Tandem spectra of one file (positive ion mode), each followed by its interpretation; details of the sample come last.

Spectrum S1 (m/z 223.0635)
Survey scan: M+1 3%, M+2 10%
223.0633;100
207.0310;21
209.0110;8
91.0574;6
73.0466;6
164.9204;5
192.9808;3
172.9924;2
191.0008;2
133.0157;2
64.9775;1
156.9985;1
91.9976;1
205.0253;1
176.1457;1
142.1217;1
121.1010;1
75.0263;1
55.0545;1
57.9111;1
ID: Likely siloxane background ion. (p = 0.95). tR 617 s.

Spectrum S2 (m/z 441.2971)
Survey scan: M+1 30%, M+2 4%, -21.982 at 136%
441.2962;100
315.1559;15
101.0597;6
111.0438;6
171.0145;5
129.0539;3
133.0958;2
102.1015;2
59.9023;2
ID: [M+Na]+ of C26H42O4; a weak lead is Diisononyl phthalate, CC(C)CCCCCCOC(=O)c1ccccc1C(=O)OCCCCCCC(C)C or something close to it. (p = 0.61). tR 618 s.
Peaks:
- 101.0597 C5H9O2+
- 111.0438 C6H7O2+
- 129.0539 C6H9O3+
- 315.1559 C17H24NaO4+
- 441.2962 C26H42NaO4+ (precursor)
Candidates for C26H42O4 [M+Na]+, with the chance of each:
- Diisononyl phthalate, CC(C)CCCCCCOC(=O)c1ccccc1C(=O)OCCCCCCC(C)C 61%
- something else 39%

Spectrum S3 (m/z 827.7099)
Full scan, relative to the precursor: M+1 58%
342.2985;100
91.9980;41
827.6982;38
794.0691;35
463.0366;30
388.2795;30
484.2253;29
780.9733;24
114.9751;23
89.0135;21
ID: The ion is C51H96NaO6+. Another ion of the same compound would help confirm this. Some main peaks are unassigned, so the spectrum may be mixed. tR 619 s.

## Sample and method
Sample origin: Homo sapiens
Instrument: Thermo Q Exactive Orbitrap
Run details: strain: A549; time: 24 hours; method: reversed phase C18, positive mode; material: lung cancer cells; genotype: wild type; treatment: 10pc FBS and [U-13C6] glucose
Project: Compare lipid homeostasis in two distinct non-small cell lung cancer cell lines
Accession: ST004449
